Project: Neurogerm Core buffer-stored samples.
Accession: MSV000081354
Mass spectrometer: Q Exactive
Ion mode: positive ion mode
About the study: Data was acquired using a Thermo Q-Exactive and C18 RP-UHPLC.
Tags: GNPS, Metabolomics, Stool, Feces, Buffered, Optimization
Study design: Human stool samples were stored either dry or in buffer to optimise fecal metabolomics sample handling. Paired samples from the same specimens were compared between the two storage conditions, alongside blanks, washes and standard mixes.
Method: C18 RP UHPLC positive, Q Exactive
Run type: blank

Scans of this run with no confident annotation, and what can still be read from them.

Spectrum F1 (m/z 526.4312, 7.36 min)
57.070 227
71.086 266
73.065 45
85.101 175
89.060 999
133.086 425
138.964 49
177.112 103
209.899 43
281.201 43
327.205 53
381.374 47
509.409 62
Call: Main product ions: 85.101 C6H13+, 71.086 C5H11+, 57.070 C4H9+. [M+NH4]+ of C27H56O8; a weak lead is CCCCCCCCCCCCCOCCOCCOCCOCCOCCOCCOCCO or something close to it. Likely class: Organooxygen compounds.
Ranked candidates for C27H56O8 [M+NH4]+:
- 70% CCCCCCCCCCCCCOCCOCCOCCOCCOCCOCCOCCO
- 4% CC(C)CCCCCCCCCCOCCOCCOCCOCCOCCOCCOCCO
- 26% none of these

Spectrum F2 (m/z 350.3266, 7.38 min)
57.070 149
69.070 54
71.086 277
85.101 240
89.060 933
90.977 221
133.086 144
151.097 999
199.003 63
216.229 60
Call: Peaks explained: 151.097 C6H15O4+, 85.101 C6H13+, 71.086 C5H11+, 69.070 C5H9+, 57.070 C4H9+. [M+NH4]+ of C19H40O4; a weak lead is 2-[2-(2-tridecoxyethoxy)ethoxy]ethanol, CCCCCCCCCCCCCOCCOCCOCCO or something close to it. Likely class: Organooxygen compounds.
Ranked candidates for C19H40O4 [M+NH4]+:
- 57% 2-[2-(2-tridecoxyethoxy)ethoxy]ethanol, CCCCCCCCCCCCCOCCOCCOCCO
- 7% 2-[2-[2-(11-methyldodecoxy)ethoxy]ethoxy]ethanol, CC(C)CCCCCCCCCCOCCOCCOCCO
- 36% none of these

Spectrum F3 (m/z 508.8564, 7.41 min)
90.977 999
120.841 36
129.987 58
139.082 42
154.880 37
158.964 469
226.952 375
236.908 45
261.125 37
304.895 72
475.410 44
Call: Reads as inorganic or metal-containing ion.

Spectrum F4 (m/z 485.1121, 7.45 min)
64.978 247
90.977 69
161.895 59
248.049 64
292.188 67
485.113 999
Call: Best ion formula, uncertain: C23H21F3N2NaO3S+. Another ion of the same compound would help confirm this.

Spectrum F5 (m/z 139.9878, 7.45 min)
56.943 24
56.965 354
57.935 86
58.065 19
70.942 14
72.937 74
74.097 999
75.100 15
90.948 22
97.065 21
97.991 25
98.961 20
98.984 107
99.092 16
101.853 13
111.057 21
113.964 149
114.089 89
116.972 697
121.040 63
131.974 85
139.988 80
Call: Reads as inorganic or metal-containing ion.

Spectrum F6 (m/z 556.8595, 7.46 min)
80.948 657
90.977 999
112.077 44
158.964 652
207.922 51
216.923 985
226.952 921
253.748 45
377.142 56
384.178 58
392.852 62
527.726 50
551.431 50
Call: Reads as inorganic or metal-containing ion.

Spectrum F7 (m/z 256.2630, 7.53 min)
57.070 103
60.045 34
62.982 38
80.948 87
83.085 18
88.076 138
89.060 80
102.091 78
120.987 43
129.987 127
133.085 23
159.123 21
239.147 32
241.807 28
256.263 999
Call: Ion C16H34NO+, likely [M+H]+ of C16H33NO; structure open.

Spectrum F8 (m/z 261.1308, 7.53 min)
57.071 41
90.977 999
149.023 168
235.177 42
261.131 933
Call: Composition C10H22NaO6+; not identified further. Another ion of the same compound would help confirm this. Some main peaks are unassigned, so the spectrum may be mixed.

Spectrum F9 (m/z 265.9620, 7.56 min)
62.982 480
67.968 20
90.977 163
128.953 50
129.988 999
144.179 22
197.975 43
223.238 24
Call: Reads as inorganic or metal-containing ion.

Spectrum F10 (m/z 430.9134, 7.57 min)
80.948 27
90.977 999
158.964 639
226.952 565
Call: Likely salt cluster ion: C6H6O12Na7+.

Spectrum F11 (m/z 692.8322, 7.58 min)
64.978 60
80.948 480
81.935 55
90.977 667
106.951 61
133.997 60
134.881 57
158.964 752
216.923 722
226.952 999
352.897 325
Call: Reads as inorganic or metal-containing ion.

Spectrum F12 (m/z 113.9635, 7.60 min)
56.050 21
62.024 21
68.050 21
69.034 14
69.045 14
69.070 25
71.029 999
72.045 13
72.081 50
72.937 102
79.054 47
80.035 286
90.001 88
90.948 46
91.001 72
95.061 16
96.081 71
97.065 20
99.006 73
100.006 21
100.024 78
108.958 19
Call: Likely iron adduct ion: FeC2H4NO+. This scan alone may not settle the call.

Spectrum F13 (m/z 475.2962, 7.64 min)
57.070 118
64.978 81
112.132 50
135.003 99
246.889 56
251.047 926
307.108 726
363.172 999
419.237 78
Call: Assigned ions: 363.172 C20H28O4P+, 251.047 C12H12O4P+, 57.070 C4H9+. Tentatively bis(2,4-ditert-butylphenyl) hydrogen phosphate, CC(C)(C)c1ccc(OP(=O)(O)Oc2ccc(C(C)(C)C)cc2C(C)(C)C)c(C(C)(C)C)c1 (C28H43O4P, [M+H]+). Likely class: Organic phosphoric acids and derivatives.
Ranked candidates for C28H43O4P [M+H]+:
- 58% bis(2,4-ditert-butylphenyl) hydrogen phosphate, CC(C)(C)c1ccc(OP(=O)(O)Oc2ccc(C(C)(C)C)cc2C(C)(C)C)c(C(C)(C)C)c1
- 42% none of these

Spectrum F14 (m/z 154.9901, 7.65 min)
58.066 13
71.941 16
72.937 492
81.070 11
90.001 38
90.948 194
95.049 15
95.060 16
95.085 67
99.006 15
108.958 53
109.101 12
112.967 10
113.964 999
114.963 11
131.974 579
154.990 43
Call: Reads as inorganic or metal-containing ion.

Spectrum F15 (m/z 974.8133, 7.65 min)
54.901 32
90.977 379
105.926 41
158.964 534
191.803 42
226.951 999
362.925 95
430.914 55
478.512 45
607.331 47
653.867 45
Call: Likely salt cluster ion: C14H10O24F6Na13+.

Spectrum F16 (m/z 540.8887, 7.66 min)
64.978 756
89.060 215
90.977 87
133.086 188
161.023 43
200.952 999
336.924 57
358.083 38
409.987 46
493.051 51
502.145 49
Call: Reads as inorganic or metal-containing ion.

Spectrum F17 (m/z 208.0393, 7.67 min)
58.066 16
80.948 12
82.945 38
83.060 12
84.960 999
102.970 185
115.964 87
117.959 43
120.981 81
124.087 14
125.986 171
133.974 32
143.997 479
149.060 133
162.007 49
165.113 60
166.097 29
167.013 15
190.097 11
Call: Likely calcium adduct ion: CaC7H10N3O2+.

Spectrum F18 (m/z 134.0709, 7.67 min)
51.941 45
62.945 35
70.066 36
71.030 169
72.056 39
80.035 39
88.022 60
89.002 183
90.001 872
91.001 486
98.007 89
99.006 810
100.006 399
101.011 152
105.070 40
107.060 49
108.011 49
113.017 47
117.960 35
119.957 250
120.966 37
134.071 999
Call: Best ion formula, uncertain: C7H8N3+. This spectrum alone may not be enough to confirm it. Some main peaks are unassigned, so the spectrum may be mixed.

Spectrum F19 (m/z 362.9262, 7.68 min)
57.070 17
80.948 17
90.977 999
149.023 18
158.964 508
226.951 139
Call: Likely salt cluster ion: C5H5O10Na6+.

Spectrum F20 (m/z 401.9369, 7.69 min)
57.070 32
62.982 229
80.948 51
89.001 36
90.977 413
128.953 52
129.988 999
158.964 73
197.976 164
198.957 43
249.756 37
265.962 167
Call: Reads as inorganic or metal-containing ion.

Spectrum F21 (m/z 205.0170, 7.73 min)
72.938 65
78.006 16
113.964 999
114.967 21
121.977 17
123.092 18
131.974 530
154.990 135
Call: Reads as inorganic or metal-containing ion.

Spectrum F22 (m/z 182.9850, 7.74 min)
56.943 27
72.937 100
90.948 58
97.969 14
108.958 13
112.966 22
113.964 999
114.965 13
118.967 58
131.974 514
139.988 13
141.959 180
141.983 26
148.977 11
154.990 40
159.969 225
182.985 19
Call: Reads as inorganic or metal-containing ion.
